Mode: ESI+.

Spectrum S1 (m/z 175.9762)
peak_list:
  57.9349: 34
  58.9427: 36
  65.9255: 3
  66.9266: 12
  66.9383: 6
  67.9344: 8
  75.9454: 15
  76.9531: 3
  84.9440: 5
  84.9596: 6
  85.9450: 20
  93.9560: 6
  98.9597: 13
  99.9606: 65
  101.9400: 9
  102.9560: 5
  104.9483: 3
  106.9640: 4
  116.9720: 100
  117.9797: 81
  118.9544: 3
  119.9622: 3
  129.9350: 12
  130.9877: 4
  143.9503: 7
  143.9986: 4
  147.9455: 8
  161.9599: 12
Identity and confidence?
Reads as inorganic or metal-containing ion. (p = 0.80) The spectrum may be mixed. Eluted at 13.2 min. CE 60.

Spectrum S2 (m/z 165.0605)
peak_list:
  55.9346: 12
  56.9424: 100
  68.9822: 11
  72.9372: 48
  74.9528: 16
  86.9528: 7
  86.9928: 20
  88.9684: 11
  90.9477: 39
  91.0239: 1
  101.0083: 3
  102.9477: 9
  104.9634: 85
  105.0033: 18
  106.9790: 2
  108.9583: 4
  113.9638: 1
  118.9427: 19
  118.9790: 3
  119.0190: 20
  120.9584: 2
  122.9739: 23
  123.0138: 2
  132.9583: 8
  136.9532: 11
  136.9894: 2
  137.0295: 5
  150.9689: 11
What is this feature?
Likely magnesium adduct ion: MgC4H13O5+. This scan alone may not settle the call. (p = 0.81) The spectrum may be mixed. Eluted at 13.1 min. CE 60.

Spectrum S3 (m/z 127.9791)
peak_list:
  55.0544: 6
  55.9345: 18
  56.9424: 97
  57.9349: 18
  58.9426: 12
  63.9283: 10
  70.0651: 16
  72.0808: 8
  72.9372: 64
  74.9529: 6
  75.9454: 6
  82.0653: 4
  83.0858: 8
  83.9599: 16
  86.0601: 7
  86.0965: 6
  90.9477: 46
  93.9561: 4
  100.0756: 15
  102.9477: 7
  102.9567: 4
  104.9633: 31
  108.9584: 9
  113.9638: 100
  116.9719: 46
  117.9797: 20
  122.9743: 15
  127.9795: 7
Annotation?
Unknown. Eluted at 13.1 min. CE 60.

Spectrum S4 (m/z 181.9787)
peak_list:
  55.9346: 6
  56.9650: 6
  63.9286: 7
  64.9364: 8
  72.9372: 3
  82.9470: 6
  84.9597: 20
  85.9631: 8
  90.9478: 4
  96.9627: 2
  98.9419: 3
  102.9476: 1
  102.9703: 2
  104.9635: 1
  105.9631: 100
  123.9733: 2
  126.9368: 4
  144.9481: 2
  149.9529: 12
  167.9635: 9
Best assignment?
Reads as inorganic or metal-containing ion. (p = 0.80). Eluted at 13.1 min. CE 60.

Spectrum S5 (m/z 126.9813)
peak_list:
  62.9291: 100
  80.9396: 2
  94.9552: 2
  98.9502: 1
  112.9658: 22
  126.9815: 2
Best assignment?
Likely copper adduct ion: CuC2H8O2+. (p = 0.94). Eluted at 13.2 min. CE 60.

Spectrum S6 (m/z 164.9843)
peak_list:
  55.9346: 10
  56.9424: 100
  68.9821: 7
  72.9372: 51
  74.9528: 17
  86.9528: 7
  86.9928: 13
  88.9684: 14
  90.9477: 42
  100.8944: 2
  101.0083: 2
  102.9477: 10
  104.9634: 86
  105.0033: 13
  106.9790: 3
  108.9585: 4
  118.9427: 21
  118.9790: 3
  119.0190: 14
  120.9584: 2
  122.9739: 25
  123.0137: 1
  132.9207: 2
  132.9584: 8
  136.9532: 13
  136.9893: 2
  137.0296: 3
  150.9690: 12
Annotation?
Reads as inorganic or metal-containing ion. (p = 0.80). Eluted at 13.2 min. CE 60.

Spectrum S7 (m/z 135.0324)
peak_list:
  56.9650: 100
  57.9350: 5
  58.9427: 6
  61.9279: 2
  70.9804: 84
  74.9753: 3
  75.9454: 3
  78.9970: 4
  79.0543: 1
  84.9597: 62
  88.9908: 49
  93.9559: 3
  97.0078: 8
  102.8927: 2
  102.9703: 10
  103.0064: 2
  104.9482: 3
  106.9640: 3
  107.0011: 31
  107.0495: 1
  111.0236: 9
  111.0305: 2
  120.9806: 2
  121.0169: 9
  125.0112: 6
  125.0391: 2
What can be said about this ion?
Precursor loses C2H4 to 107.0011, C2H6O to 88.9908. The spectrum may be mixed. Eluted at 13.2 min. CE 60.

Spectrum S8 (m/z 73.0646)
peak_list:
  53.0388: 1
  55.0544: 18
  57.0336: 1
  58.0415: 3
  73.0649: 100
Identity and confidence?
Precursor loses H2O to 55.0544. Likely formula C4H8O ([M+H]+, ion C4H9O+). Class: Organooxygen compounds. (p = 0.95). Eluted at 13.2 min. CE 60.
Possible structures for C4H8O [M+H]+ (probability): Butanone, CCC(C)=O (0.33); 2-methylpropanal, CC(C)C=O (0.11); not listed (0.56)

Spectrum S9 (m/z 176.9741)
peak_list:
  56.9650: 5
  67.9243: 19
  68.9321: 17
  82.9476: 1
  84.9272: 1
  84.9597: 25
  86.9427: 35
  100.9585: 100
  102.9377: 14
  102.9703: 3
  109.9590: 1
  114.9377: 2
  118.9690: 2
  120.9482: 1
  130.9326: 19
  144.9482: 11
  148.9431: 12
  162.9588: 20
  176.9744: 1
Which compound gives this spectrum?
Reads as inorganic or metal-containing ion. (p = 0.80). Eluted at 13.1 min. CE 60.

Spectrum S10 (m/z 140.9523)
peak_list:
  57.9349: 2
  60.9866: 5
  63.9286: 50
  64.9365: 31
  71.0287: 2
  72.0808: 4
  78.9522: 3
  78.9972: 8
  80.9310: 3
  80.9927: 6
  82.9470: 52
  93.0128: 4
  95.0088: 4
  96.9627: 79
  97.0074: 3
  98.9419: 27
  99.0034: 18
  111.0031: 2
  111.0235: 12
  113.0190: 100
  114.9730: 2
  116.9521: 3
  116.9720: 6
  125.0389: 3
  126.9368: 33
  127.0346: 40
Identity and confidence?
Reads as inorganic or metal-containing ion. This scan alone may not settle the call. (p = 0.78). Eluted at 13.2 min. CE 60.

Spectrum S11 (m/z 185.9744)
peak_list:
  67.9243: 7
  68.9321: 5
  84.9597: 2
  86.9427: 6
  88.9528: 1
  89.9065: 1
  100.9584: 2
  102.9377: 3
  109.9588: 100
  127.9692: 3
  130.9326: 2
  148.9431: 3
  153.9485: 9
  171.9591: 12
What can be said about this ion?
Reads as inorganic or metal-containing ion. (p = 0.80). Eluted at 13.2 min. CE 60.

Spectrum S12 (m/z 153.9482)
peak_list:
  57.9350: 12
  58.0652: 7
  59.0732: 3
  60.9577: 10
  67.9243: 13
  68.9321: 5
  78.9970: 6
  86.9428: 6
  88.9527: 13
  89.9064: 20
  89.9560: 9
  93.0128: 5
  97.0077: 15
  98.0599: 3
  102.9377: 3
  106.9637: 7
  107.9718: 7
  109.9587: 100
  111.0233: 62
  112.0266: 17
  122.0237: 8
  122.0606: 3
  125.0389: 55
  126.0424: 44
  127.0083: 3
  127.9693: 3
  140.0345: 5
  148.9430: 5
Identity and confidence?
Precursor loses CO2 to 109.9587. Eluted at 13.2 min. CE 60.

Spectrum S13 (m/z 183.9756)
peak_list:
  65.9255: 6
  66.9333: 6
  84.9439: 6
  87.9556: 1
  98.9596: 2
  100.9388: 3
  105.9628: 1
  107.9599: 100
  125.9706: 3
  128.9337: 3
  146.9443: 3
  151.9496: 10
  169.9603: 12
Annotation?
Reads as inorganic or metal-containing ion. (p = 0.80). Eluted at 13.2 min. CE 60.

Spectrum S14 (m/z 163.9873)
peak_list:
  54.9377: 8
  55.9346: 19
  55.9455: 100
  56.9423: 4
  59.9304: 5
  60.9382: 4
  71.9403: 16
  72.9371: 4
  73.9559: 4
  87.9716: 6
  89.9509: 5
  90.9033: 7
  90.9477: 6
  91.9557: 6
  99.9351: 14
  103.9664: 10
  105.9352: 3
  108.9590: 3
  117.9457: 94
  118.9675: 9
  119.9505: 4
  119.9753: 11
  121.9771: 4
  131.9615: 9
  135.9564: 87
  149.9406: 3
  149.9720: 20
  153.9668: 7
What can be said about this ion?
Reads as inorganic or metal-containing ion. (p = 0.80). Eluted at 13.2 min. CE 60.

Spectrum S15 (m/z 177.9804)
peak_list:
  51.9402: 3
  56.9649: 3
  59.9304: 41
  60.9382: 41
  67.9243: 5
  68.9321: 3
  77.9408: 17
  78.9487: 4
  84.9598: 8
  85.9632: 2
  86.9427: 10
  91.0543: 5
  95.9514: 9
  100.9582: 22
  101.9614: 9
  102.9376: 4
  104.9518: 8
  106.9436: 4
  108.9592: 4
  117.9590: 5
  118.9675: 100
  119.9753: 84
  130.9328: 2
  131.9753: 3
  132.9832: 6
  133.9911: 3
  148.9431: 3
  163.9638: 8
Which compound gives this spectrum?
Reads as inorganic or metal-containing ion. (p = 0.80). Eluted at 13.1 min. CE 60.

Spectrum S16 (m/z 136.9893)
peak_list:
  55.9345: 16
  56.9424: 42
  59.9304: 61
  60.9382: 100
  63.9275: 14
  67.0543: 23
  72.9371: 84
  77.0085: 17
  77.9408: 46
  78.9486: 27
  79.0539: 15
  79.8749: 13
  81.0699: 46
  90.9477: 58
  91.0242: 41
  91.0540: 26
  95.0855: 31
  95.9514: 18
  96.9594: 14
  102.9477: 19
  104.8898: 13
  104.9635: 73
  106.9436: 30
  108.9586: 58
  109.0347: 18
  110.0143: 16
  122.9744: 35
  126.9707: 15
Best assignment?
Reads as inorganic or metal-containing ion. (p = 0.80). Eluted at 13.2 min. CE 60.

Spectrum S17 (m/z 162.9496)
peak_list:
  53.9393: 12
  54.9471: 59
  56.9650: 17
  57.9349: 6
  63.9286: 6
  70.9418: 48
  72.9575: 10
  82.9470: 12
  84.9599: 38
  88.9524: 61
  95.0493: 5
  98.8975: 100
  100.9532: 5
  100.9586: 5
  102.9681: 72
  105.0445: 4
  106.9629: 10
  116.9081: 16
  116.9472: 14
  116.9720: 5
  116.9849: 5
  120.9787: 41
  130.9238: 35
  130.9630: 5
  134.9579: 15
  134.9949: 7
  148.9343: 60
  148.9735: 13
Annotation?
Reads as inorganic or metal-containing ion. (p = 0.80) The spectrum may be mixed. Eluted at 13.2 min. CE 60.

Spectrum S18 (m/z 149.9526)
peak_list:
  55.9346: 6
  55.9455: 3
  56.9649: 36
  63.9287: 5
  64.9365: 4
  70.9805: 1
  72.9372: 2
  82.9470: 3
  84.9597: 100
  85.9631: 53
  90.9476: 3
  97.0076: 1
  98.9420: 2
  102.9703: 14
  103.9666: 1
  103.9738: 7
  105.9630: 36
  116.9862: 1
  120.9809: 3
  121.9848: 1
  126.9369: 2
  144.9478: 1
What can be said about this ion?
Reads as inorganic or metal-containing ion. (p = 0.80). Eluted at 13.2 min. CE 60.

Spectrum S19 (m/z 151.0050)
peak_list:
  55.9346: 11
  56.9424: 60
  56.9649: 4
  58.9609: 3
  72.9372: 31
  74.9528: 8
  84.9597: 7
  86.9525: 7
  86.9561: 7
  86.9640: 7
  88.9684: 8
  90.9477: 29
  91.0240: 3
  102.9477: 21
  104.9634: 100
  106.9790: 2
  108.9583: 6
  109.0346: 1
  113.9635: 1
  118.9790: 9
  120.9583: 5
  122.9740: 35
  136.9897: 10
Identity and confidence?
Reads as inorganic or metal-containing ion. (p = 0.80). Eluted at 13.2 min. CE 60.

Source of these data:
MS platform: Thermo Q Exactive Orbitrap
Method: positive mode, data-dependent top5 MS2
Run type: pooled QC
Sample: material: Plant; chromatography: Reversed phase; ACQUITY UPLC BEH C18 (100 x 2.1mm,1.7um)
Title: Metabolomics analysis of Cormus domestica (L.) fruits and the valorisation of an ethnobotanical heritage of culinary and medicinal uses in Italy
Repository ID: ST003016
